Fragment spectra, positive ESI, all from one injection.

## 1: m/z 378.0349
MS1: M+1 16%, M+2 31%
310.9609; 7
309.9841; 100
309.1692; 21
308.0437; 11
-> Reads as inorganic or metal-containing ion. A better scan would help confirm this. (p = 0.78). Elutes at 4.3 min. Energy setting: 35.

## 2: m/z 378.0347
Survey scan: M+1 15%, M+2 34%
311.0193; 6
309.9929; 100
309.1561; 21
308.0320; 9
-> Reads as inorganic or metal-containing ion. A better scan would help confirm this. (p = 0.78). Elutes at 4.3 min. Energy setting: 35.

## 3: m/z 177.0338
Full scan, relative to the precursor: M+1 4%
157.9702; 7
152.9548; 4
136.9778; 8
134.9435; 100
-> Reads as inorganic or metal-containing ion. A better scan would help confirm this. (p = 0.78). Elutes at 4.4 min. Energy setting: 35.

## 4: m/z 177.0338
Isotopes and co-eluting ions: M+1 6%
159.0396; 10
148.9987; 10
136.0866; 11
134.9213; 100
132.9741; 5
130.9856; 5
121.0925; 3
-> Reads as inorganic or metal-containing ion. A better scan would help confirm this. (p = 0.78). Elutes at 4.3 min. Energy setting: 35.

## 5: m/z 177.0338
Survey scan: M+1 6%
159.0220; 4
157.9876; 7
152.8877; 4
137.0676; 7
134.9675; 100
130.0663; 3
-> Reads as inorganic or metal-containing ion. A better scan would help confirm this. (p = 0.78). Elutes at 4.3 min. Energy setting: 35.

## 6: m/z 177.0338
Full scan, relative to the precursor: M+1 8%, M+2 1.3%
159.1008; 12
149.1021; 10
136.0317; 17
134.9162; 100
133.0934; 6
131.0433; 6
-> Reads as inorganic or metal-containing ion. A better scan would help confirm this. (p = 0.78). Elutes at 4.3 min. Energy setting: 35.

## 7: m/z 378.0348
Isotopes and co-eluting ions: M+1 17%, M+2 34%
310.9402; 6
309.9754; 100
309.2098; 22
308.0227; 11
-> Reads as inorganic or metal-containing ion. (p = 0.80). Elutes at 4.4 min. Energy setting: 35.

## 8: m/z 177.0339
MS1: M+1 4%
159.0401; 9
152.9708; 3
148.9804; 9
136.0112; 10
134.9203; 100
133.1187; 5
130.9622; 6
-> Reads as inorganic or metal-containing ion. A better scan would help confirm this. (p = 0.78). Elutes at 4.3 min. Energy setting: 35.

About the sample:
Listed for the study as a whole: Jatropha curcas, blank sample
MS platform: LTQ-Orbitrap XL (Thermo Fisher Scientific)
This injection: dev stage: stage 3; isolate: KDRI2022_SE15_JC0003; organism: Jatropha curcas; tissue: fruit
Title: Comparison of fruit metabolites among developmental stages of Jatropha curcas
